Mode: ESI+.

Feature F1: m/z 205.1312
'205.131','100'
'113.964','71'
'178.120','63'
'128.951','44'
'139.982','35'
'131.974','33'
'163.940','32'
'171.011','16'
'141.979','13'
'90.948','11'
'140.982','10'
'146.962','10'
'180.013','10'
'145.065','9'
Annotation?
Tentative composition C10H18N2NaO+. Some main peaks are unassigned, so the spectrum may be mixed. Retention time: 199 s.

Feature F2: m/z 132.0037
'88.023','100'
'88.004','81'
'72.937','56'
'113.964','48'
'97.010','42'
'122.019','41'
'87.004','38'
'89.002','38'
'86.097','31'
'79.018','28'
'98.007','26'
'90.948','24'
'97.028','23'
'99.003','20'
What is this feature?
Unknown. Retention time: 196 s.

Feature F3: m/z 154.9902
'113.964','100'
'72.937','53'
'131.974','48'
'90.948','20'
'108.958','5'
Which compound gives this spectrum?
Likely inorganic or metal-containing ion. (p = 0.80). Retention time: 202 s.

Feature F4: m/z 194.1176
'194.118','100' = C11H16NO2+ (precursor)
'135.044','49' = C8H7O2+
'58.066','17' = C3H8N+
'109.959','3'
'107.049','3' = C7H7O+
'111.968','3'
'136.048','2'
'112.967','2'
'170.973','2'
'89.060','2'
'148.076','2'
What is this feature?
Tentatively (4-carboxyphenyl)methyl-trimethylazanium, C[N+](C)(C)Cc1ccc(C(=O)O)cc1 (C11H16NO2, [M]+). (p = 0.57). Retention time: 194 s.
Structure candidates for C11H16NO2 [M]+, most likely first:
- (4-carboxyphenyl)methyl-trimethylazanium, C[N+](C)(C)Cc1ccc(C(=O)O)cc1, p=0.57
- (3-carboxyphenyl)methyl-trimethylazanium, C[N+](C)(C)Cc1cccc(C(=O)O)c1, p=0.06
- not listed, p=0.37

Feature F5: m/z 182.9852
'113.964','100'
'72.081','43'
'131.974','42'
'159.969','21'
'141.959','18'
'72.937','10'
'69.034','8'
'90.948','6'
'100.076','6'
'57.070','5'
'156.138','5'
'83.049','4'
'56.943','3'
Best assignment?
Reads as iron adduct ion (FeC5H7N2O2+). (p = 0.82). Retention time: 200 s.

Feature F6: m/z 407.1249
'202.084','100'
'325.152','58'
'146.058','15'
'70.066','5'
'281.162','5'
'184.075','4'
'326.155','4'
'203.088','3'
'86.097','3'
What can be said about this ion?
Small ions: 70.066 C4H8N+. Ranked ion formulas (unconfirmed): C17H24N2NaO6S+, score 0.10. Retention time: 195 s.

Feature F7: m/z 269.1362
'269.136','100' = C12H22NaO5+ (precursor)
'137.060','47' = C8H9O2+
'173.096','21' = C12H13O+
'199.112','19'
'88.076','10'
'187.112','7'
'143.086','5' = C11H11+
'87.040','4'
Which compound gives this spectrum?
C12H22NaO5+; most likely C12H22O5 as [M+Na]+. No structure assigned. Another ion of the same compound would help confirm this. (p = 0.88). Retention time: 197 s.

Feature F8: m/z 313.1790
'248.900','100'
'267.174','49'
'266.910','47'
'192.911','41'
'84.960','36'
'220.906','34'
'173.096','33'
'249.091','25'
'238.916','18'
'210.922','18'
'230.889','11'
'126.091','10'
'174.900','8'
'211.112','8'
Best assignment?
Composition C20H25O3+; not identified further. This scan alone may not settle the call. Some main peaks are unassigned, so the spectrum may be mixed. Retention time: 200 s.

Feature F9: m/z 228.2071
'72.081','100' = C4H10N+
'163.941','64'
'183.149','60' = C10H19N2O+
'156.138','56' = C9H18NO+
'181.951','31'
'186.957','18'
'128.951','17'
'146.961','16'
'211.108','13'
'105.935','12'
'55.935','8'
'124.076','7' = C7H10NO+
'206.076','6'
'135.946','5'
Identity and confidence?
Tentative composition C12H26N3O+. This scan alone may not settle the call. (p = 0.90). Retention time: 199 s.

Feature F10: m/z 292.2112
'99.044','100' = C5H7O2+
'117.055','49' = C5H9O3+
'221.154','44' = C14H21O2+
'71.049','31' = C4H7O+
'139.075','28' = C8H11O2+
'87.044','28' = C4H7O2+
'239.165','24' = C14H23O3+
'115.039','24' = C5H7O3+
'95.086','23' = C7H11+
'123.081','22' = C8H11O+
'111.080','16' = C7H11O+
'161.133','14' = C12H17+
'67.055','14' = C5H7+
'203.143','13' = C14H19O+
Annotation?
Tentatively the lipid FA 14:1;O3 (C14H26O5, [M+NH4]+). (p = 0.71). Retention time: 203 s.

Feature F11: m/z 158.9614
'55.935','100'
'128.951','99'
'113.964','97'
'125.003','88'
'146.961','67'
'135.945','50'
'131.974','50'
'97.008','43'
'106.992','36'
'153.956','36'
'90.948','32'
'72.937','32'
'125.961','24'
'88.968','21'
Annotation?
Likely inorganic or metal-containing ion. (p = 0.80). Retention time: 194 s.

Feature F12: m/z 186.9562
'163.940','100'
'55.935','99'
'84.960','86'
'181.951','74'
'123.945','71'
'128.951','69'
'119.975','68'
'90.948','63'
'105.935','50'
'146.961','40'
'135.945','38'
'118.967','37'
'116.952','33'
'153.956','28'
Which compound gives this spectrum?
Likely inorganic or metal-containing ion. (p = 0.80). Retention time: 204 s.

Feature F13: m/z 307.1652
'164.071','100' = C9H10NO2+
'124.076','90' = C7H10NO+
'166.086','40' = C9H12NO2+
'182.081','33' = C9H12NO3+
'184.097','19' = C9H14NO3+
'136.076','12' = C8H10NO+
'138.091','11' = C8H12NO+
'191.118','10' = C11H15N2O+
'126.091','6' = C7H12NO+
'165.074','4'
'125.079','3'
What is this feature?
Tentative composition C16H23N2O4+. This scan alone may not settle the call. (p = 0.70). Retention time: 195 s.

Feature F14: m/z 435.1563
'435.157','100' = C19H28N2NaO6S+ (precursor)
'70.065','14' = C4H8N+
'86.097','11' = C5H12N+
'120.081','7' = C8H10N+
'305.091','6'
'72.081','4' = C4H10N+
'299.199','4' = C18H28NaO2+
'88.039','3' = C3H6NO2+
'300.205','3'
'262.107','3' = C14H16NO4+
'306.259','3'
'84.044','3' = C4H6NO+
'394.115','3'
'319.939','3'
What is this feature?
C19H28N2NaO6S+; most likely C19H28N2O6S as [M+Na]+. No structure assigned. Another ion of the same compound would help confirm this. (p = 0.84). Retention time: 197 s.

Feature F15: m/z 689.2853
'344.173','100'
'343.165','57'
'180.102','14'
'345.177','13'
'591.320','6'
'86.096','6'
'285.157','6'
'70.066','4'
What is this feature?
Small ions: 86.096 C5H12N+. Ranked ion formulas (unconfirmed): C41H41N2O8+, score 0.11; C33H45N4O10S+, score 0.09. Retention time: 201 s.

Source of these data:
Sample origin: Mus musculus
Instrument: Q Exactive
Preparation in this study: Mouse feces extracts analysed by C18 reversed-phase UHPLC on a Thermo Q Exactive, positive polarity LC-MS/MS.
This injection: medium: high-fat diet; genotype: wild type; material: feces
Project: SEED - Fpr1
Accession: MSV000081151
